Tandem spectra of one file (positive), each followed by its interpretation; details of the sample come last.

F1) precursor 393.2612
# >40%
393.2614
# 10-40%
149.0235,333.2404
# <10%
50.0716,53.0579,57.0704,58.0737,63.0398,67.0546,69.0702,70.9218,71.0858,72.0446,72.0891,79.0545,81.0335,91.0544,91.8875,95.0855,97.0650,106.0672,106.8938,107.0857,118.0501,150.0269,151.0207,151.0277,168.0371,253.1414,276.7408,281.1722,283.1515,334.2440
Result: Ion C21H38NaO5+, likely [M+Na]+ of C21H38O5; structure open. Observed at 258 s.

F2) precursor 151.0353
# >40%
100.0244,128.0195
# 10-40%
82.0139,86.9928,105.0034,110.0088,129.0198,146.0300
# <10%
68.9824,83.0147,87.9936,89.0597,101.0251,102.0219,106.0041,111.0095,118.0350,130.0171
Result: Probably not a sample metabolite as such: magnesium adduct ion, MgC5H7N2O2+. Observed at 263 s.

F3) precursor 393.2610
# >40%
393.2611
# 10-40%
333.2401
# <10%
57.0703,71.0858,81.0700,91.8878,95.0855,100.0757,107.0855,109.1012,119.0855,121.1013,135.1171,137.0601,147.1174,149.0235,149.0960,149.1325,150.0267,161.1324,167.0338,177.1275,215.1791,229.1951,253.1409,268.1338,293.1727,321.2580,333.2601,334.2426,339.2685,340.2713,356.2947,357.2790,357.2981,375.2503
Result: Ion C21H38NaO5+, likely [M+Na]+ of C21H38O5; structure open. Observed at 268 s.

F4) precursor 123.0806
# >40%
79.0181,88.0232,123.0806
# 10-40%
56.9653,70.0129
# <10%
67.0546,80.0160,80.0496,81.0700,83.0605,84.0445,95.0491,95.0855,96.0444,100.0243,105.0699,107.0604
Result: Ion C8H11O+, likely [M+H]+ of C8H10O; structure open. Observed at 254 s.

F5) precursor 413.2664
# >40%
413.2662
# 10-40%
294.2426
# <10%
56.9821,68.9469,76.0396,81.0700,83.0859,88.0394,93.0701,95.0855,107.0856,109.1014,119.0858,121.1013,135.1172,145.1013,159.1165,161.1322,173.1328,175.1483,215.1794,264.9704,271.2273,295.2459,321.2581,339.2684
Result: Tentative composition C24H38NaO4+. Observed at 271 s.
Peak assignments: 413.2662 precursor; 339.2684 C24H35O+ (H3NaO3 lost); 321.2581 C24H33+ (H5NaO4 lost); 271.2273 C16H31O3+ (C8H7NaO lost); 215.1794 C16H23+ (C8H15NaO4 lost); 175.1483 C13H19+; 173.1328 C13H17+; 161.1322 C12H17+; 159.1165 C12H15+; 145.1013 C11H13+; 135.1172 C10H15+; 121.1013 C9H13+; 119.0858 C9H11+; 109.1014 C8H13+; 107.0856 C8H11+; 95.0855 C7H11+; 93.0701 C7H9+; 83.0859 C6H11+; 81.0700 C6H9+

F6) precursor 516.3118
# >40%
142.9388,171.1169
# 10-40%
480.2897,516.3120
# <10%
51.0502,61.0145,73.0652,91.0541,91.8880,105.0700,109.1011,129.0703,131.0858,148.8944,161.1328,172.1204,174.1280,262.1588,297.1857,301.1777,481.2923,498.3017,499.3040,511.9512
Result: Fragments with one fitting formula: 171.1169 C13H15+, 131.0858 C10H11+, 129.0703 C10H9+. Observed at 256 s.

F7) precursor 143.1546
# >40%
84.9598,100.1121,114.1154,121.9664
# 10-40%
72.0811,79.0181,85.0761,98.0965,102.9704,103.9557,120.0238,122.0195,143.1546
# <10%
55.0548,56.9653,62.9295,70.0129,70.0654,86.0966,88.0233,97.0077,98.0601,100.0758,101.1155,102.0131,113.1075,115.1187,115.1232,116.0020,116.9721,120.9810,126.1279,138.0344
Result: Ion C8H19N2+, likely [M+H]+ of C8H18N2; structure open. Observed at 260 s.
Peak assignments: 143.1546 precursor; 113.1075 C6H13N2+ (C2H6 lost); 100.1121 C6H14N+ (C2H5N lost); 98.0965 C6H12N+ (C2H7N lost); 86.0966 C5H12N+ (C3H7N lost); 85.0761 C4H9N2+ (C4H10 lost); 72.0811 C4H10N+ (C4H9N lost)

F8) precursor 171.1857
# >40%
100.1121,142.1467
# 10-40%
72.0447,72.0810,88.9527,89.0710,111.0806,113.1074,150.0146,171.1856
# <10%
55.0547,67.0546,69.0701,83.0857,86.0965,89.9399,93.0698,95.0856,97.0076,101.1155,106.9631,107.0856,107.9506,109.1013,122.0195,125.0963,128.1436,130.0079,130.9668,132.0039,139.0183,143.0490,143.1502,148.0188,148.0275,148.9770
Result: Ion C10H23N2+, likely [M+H]+ of C10H22N2; structure open. Observed at 264 s.
Peak assignments: 171.1856 precursor; 128.1436 C8H18N+ (C2H5N lost); 113.1074 C6H13N2+ (C4H10 lost); 100.1121 C6H14N+ (C4H9N lost); 86.0965 C5H12N+ (C5H11N lost); 83.0857 C6H11+ (C4H12N2 lost); 72.0810 C4H10N+ (C6H13N lost); 69.0701 C5H9+ (C5H14N2 lost); 67.0546 C5H7+ (C5H16N2 lost)
